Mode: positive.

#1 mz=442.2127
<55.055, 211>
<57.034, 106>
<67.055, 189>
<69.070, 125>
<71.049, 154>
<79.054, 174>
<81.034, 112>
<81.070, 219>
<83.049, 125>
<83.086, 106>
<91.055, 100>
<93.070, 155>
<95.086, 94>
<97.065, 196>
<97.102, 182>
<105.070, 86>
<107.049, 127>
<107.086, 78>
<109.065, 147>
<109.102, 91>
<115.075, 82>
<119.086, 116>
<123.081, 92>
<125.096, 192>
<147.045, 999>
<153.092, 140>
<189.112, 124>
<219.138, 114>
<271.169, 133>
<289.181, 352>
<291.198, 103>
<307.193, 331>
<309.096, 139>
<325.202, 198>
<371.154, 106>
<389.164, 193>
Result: By mass alone: 119.086 C9H11+, 109.102 C8H13+, 107.086 C8H11+, 105.070 C8H9+, 97.102 C7H13+, 95.086 C7H11+, 93.070 C7H9+, 91.055 C7H7+, 83.086 C6H11+, 81.070 C6H9+, 79.054 C6H7+, 69.070 C5H9+, 67.055 C5H7+, 57.034 C3H5O+, 55.055 C4H7+. Eluted at 4.6 min.

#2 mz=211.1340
<55.018, 145> "C3H3O+"
<55.055, 124> "C4H7+"
<67.055, 316> "C5H7+"
<69.070, 173> "C5H9+"
<71.049, 55> "C4H7O+"
<79.054, 236> "C6H7+"
<81.070, 774> "C6H9+"
<83.049, 87> "C5H7O+"
<83.086, 69> "C6H11+"
<85.065, 53> "C5H9O+"
<91.054, 422> "C7H7+"
<93.070, 180> "C7H9+"
<95.049, 87> "C6H7O+"
<95.086, 130> "C7H11+"
<97.065, 214> "C6H9O+"
<99.081, 44> "C6H11O+"
<105.070, 490> "C8H9+"
<107.049, 36>
<107.086, 140> "C8H11+"
<109.065, 157> "C7H9O+"
<119.086, 436> "C9H11+ (C3H8O3 lost)"
<121.102, 209> "C9H13+ (C3H6O3 lost)"
<123.081, 58> "C8H11O+ (C4H8O2 lost)"
<123.117, 287> "C9H15+ (C3H4O3 lost)"
<129.070, 130> "C10H9+ (C2H10O3 lost)"
<131.086, 76> "C10H11+ (C2H8O3 lost)"
<133.102, 165> "C10H13+ (C2H6O3 lost)"
<142.078, 38>
<147.117, 999> "C11H15+ (CH2O2 + H2O lost)"
<149.097, 60> "C10H13O+ (C2H6O2 lost)"
<151.112, 35>
<157.102, 274> "C12H13+ (3 H2O lost)"
<165.128, 263> "C11H17O+ (CH2O2 lost)"
<175.112, 299> "C12H15O+ (2 H2O lost)"
<193.123, 119> "C12H17O2+ (H2O lost)"
<211.133, 48> "precursor"
Result: The ion is C12H19O3+. This scan alone may not settle the call. Eluted at 4.6 min.

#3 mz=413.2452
<55.018, 24>
<55.055, 39>
<79.054, 28>
<83.086, 64> "C6H11+"
<105.070, 23>
<107.049, 212> "C7H7O+"
<108.081, 46> "C7H10N+"
<120.081, 39>
<122.097, 805> "C8H12N+"
<126.092, 59> "C7H12NO+"
<136.113, 23>
<164.108, 137> "C10H14NO+"
<180.102, 24>
<182.118, 999> "C10H16NO2+"
<247.181, 240> "C15H23N2O+"
<287.106, 21>
<288.111, 25>
<288.161, 26>
<289.192, 59> "C17H25N2O2+"
<307.202, 782> "C17H27N2O3+"
<413.245, 215> "precursor"
Result: Tentative composition C24H33N2O4+. Eluted at 4.6 min.

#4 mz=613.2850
<67.055, 64> "C5H7+"
<70.065, 225> "C4H8N+"
<72.081, 82> "C4H10N+"
<81.070, 98> "C6H9+"
<86.097, 342> "C5H12N+"
<93.070, 85> "C7H9+"
<95.086, 95> "C7H11+"
<105.070, 87> "C8H9+"
<119.086, 122> "C9H11+"
<121.101, 81> "C9H13+"
<126.022, 667> "C2H8NO3S+"
<133.102, 71> "C10H13+"
<145.101, 76> "C11H13+"
<147.118, 75> "C11H15+"
<157.102, 124> "C12H13+"
<157.134, 69> "C8H17N2O+"
<159.117, 97> "C12H15+"
<169.101, 74> "C13H13+"
<171.117, 72> "C13H15+"
<183.118, 89> "C14H15+"
<185.132, 116> "C14H17+"
<199.149, 120> "C15H19+"
<208.064, 141> "C7H14NO4S+"
<209.133, 240>
<213.165, 108> "C16H21+"
<223.148, 66>
<225.165, 78> "C17H21+"
<227.144, 120> "C16H19O+"
<227.180, 88> "C17H23+"
<241.197, 74> "C18H25+"
<319.242, 210>
<337.253, 297>
<462.268, 999>
<480.279, 520>
<498.291, 409> "C23H48NO6S2+"
<516.299, 155> "C26H46NO7S+ (H3NO3S lost)"
Result: [M+NH4]+ of C26H45NO10S2; a weak lead is 3-Sulfocholyltaurine, CC(CCC(=O)NCCS(=O)(=O)O)C1CCC2C3C(O)CC4CC(OS(=O)(=O)O)CCC4(C)C3CC(O)C12C or something close to it. Likely class: Steroids and steroid derivatives. Eluted at 4.6 min.
Possible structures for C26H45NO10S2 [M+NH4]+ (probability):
3-Sulfocholyltaurine, CC(CCC(=O)NCCS(=O)(=O)O)C1CCC2C3C(O)CC4CC(OS(=O)(=O)O)CCC4(C)C3CC(O)C12C 26%
CC(CCC(=O)NCCS(=O)(=O)O)C1CCC2C3C(OS(=O)(=O)O)CC4CC(O)CCC4(C)C3CC(O)C12C 16%
something else 58%

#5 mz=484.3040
<52.062, 20>
<55.055, 23>
<67.054, 62> "C5H7+"
<69.070, 24>
<71.086, 34>
<81.070, 22>
<83.061, 109> "C4H7N2+"
<93.045, 58> "C5H5N2+"
<93.070, 38> "C7H9+"
<95.061, 126> "C5H7N2+"
<95.086, 39> "C7H11+"
<97.101, 23>
<99.080, 23>
<107.049, 32>
<107.086, 26>
<109.101, 38> "C8H13+"
<110.072, 893> "C5H8N3+"
<111.056, 25>
<112.087, 47> "C5H10N3+"
<113.071, 21>
<142.110, 22>
<146.067, 21>
<156.077, 178> "C6H10N3O2+"
<246.854, 23>
<437.960, 23>
<438.299, 108> "C23H40N3O5+ (CH2O2 lost)"
<484.303, 999> "precursor"
Result: Ion C24H42N3O7+, likely [M+H]+ of C24H41N3O7; structure open. This scan alone may not settle the call. Eluted at 4.6 min.

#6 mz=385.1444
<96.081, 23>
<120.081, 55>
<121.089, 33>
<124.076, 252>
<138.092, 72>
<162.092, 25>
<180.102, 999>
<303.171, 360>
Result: Candidate ion formulas, none certain: C17H25N2O6S+ (score 0.16, explains 100%); C20H22ClN4O2+ (score 0.11, explains 100%). By mass alone: 120.081 C8H10N+. Eluted at 4.6 min.

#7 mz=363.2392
<55.055, 297> "C4H7+"
<57.034, 110> "C3H5O+"
<67.054, 291> "C5H7+"
<69.070, 201> "C5H9+"
<71.049, 97> "C4H7O+"
<79.054, 258> "C6H7+"
<81.034, 97> "C5H5O+"
<81.070, 999> "C6H9+"
<83.049, 118> "C5H7O+"
<83.086, 151> "C6H11+"
<85.065, 103> "C5H9O+"
<91.054, 181> "C7H7+"
<93.070, 269> "C7H9+"
<95.049, 105> "C6H7O+"
<95.086, 371> "C7H11+"
<97.065, 135> "C6H9O+"
<99.081, 691> "C6H11O+"
<105.070, 110> "C8H9+"
<107.049, 96> "C7H7O+"
<107.086, 181> "C8H11+"
<109.065, 98> "C7H9O+"
<109.101, 109> "C8H13+"
<111.081, 140> "C7H11O+"
<119.086, 103> "C9H11+"
<121.102, 185> "C9H13+"
<123.081, 97> "C8H11O+"
<125.096, 77> "C8H13O+"
<133.102, 112> "C10H13+"
<135.117, 76> "C10H15+"
<137.096, 127> "C9H13O+"
<149.096, 90> "C10H13O+"
<181.123, 93> "C11H17O2+"
<273.186, 178> "C18H25O2+ (H10O5 lost)"
<291.196, 592> "C18H27O3+ (H8O4 lost)"
<309.207, 315> "C18H29O4+ (3 H2O lost)"
<327.218, 85> "C18H31O5+ (2 H2O lost)"
Result: Ion C18H35O7+, likely [M+H]+ of C18H34O7; structure open. This scan alone may not settle the call. Eluted at 4.6 min.

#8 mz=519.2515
<65.974, 21>
<70.065, 21>
<79.054, 24>
<81.070, 27>
<86.096, 36>
<93.070, 28>
<94.065, 44> "C6H8N+"
<95.050, 23>
<95.086, 27>
<107.049, 187> "C7H7O+"
<120.081, 103> "C8H10N+"
<121.101, 25>
<123.044, 142> "C7H7O2+"
<126.022, 23>
<134.097, 70> "C9H12N+"
<138.092, 318> "C8H12NO+"
<154.087, 79> "C8H12NO2+"
<179.094, 61>
<258.115, 30>
<260.129, 40>
<270.112, 32>
<271.122, 28>
<272.128, 252> "C16H18NO3+"
<288.124, 999> "C16H18NO4+"
<324.273, 22>
<382.166, 339> "C22H24NO5+"
<387.186, 35>
<395.198, 53> "C23H27N2O4+"
<478.380, 24>
<507.576, 24>
<519.247, 131> "precursor"
Result: Tentative composition C30H35N2O6+. Eluted at 4.6 min.

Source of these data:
Species: Mus musculus
Instrument: Q Exactive
Study: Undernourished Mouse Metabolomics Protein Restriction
